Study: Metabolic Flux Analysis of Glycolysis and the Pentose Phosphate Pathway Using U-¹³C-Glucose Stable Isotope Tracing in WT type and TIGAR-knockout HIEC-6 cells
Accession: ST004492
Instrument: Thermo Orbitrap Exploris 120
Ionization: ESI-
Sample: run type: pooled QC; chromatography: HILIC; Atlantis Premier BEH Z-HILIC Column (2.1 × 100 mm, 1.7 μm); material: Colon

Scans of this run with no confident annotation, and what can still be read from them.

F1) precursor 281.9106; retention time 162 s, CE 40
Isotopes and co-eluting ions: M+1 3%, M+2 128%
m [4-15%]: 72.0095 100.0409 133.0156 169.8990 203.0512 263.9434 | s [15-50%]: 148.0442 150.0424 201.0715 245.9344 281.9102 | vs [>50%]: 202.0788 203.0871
Mass differences fit HCl to 245.9344. Formula: undetermined. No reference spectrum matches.

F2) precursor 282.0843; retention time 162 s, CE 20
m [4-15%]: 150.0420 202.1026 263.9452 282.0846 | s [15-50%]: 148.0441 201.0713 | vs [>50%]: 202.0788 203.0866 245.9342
Tentative composition C10H12N5O5-. Some main peaks are unassigned, so the spectrum may be mixed. The spectrum may be mixed.

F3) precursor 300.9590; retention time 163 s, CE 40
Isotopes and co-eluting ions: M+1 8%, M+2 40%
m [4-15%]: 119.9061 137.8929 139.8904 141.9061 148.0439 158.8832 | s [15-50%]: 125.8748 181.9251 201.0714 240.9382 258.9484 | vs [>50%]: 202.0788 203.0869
Mass differences fit C2H2O to 258.9484, C2H4O2 to 240.9382. Formula: undetermined. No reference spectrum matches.

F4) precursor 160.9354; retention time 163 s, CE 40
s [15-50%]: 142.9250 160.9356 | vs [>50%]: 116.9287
Reads as inorganic or metal-containing ion. Estimated probability 0.80.

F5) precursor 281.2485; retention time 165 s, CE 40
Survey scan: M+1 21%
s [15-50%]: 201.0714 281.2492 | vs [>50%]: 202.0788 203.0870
Ion formula C18H33O2-; adduct and structure open. Some main peaks are unassigned, so the spectrum may be mixed.

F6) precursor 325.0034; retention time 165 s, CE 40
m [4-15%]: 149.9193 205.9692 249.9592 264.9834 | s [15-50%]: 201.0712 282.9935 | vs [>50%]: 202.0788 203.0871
Mass differences fit C2H2O to 282.9935. Formula candidates: C18H11BrF- (score 0.19, explains 46%). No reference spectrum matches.

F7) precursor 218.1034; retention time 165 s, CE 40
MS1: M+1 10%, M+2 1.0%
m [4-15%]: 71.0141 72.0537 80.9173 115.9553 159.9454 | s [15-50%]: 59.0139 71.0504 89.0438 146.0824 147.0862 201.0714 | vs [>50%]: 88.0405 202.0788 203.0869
Ion formula C9H16NO5-; adduct and structure open. Some main peaks are unassigned, so the spectrum may be mixed.

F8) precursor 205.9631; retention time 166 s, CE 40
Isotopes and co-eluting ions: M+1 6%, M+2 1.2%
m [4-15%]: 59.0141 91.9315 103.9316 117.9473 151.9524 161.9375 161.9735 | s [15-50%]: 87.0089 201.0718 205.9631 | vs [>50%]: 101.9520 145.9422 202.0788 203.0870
Mass differences fit CO2 to 161.9735, C2H4O2 to 145.9422. Formula: undetermined. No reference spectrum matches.

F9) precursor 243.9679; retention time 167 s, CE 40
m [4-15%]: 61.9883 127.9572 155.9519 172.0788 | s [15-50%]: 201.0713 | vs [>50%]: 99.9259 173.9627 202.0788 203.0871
Reads as metal adduct ion. Estimated probability 0.61.

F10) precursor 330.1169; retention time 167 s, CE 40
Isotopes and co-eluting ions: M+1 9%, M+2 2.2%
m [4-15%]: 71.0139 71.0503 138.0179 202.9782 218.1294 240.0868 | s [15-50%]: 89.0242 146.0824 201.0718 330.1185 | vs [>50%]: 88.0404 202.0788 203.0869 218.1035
Formula candidates: C18H20NO3S- (score 0.72, explains 61%). Top candidate: [M-H]- of C18H21NO3S. Under C18H20NO3S-: peaks explained: 146.0824 C6H12NO3-, 89.0242 C3H5O3-, 88.0404 C3H6NO2-, 71.0503 C4H7O-, 71.0139 C3H3O2-. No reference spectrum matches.

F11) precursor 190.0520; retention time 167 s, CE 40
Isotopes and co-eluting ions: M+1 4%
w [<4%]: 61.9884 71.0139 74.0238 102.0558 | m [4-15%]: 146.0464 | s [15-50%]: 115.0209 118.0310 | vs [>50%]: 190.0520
C10H8NO3-; most likely C10H9NO3 as [M-H]-. No structure assigned.

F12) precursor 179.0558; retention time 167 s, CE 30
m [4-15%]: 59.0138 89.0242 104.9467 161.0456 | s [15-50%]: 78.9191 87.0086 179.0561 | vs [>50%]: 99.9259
Ion formula C6H11O6-; adduct and structure open. The spectrum may be mixed.

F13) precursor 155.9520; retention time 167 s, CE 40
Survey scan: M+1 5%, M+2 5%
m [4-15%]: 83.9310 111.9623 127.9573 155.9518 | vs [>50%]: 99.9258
Reads as inorganic or metal-containing ion. Estimated probability 0.80.

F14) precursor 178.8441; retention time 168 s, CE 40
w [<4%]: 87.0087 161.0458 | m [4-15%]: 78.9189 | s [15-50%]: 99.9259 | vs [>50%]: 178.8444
Reads as inorganic or metal-containing ion. Estimated probability 0.65.

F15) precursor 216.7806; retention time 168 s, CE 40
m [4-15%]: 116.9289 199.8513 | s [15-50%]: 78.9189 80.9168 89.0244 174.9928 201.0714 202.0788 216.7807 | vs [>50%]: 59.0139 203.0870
Formula: undetermined. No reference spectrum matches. The spectrum may be mixed.

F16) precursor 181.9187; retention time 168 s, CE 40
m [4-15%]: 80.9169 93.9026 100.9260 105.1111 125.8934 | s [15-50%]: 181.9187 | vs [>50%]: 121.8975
Reads as inorganic or metal-containing ion. Estimated probability 0.80.

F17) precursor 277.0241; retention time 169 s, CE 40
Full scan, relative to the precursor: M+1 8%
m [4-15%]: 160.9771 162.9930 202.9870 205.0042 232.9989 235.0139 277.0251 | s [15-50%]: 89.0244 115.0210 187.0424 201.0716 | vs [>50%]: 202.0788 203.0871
Mass differences fit C2H2O to 235.0139. Formula: undetermined. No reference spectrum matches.

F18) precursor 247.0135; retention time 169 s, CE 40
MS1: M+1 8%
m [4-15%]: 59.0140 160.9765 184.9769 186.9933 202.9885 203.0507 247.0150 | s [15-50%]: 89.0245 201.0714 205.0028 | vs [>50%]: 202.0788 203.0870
Mass differences fit C2H2O to 205.0028. Formula: undetermined. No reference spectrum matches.

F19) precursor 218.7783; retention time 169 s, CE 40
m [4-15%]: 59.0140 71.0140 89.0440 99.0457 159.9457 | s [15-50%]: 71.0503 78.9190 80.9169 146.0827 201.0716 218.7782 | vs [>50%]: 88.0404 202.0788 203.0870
Formula: undetermined. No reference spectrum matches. The spectrum may be mixed.

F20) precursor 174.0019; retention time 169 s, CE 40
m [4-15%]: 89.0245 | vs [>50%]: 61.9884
Reads as inorganic or metal-containing ion. This scan alone may not settle the call. Estimated probability 0.78. The spectrum may be mixed.

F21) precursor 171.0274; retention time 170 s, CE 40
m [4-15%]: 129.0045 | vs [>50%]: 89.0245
C5H8NaO5-; most likely C4H8O3 as [M-H+HCOONa]-. No structure assigned. Another ion of the same compound would help confirm this. Estimated probability 0.89. The spectrum may be mixed.
Peak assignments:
89.0245 = C3H5O3- loss of C2H3NaO2

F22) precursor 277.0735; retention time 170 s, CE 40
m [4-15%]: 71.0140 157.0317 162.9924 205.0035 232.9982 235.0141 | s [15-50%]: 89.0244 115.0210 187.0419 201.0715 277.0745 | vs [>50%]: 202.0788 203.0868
Mass differences fit C6H10O5 to 115.0210. Formula: undetermined. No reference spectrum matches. The spectrum may be mixed.

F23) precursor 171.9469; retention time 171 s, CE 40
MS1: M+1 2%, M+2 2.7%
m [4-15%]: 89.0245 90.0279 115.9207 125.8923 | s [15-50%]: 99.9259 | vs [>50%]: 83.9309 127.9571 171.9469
Reads as inorganic or metal-containing ion. Estimated probability 0.80.

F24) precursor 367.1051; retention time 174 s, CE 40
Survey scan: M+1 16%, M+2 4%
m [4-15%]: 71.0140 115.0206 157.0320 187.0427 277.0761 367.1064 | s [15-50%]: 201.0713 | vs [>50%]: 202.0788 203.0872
Formula candidates: C18H15N4O5- (score 0.22, explains 70%). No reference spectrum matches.

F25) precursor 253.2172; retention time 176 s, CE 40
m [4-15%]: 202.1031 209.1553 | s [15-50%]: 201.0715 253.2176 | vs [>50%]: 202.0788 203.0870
C16H29O2-; most likely C16H30O2 as [M-H]-. No structure assigned. Some main peaks are unassigned, so the spectrum may be mixed. The spectrum may be mixed.

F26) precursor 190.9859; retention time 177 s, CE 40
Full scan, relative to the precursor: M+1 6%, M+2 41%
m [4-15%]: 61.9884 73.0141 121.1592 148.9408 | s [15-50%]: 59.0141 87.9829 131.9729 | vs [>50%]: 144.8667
Reads as inorganic or metal-containing ion. Estimated probability 0.80.

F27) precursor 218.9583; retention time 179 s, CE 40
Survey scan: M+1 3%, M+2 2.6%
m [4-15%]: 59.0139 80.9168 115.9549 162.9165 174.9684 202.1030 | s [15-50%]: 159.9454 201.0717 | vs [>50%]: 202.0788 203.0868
Mass differences fit CO2 to 174.9684. Formula: undetermined. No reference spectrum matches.

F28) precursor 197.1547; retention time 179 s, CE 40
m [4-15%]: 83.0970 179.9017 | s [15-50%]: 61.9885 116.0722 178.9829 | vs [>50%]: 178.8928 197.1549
Tentative composition C12H21O2-. The spectrum may be mixed.

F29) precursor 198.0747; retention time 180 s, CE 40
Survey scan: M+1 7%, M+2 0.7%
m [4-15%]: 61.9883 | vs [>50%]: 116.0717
C7H13NNaO4-; most likely C6H13NO2 as [M-H+HCOONa]-. No structure assigned. Another ion of the same compound would help confirm this. Estimated probability 0.85.
Peak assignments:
116.0717 = C5H10NO2- loss of C2H3NaO2
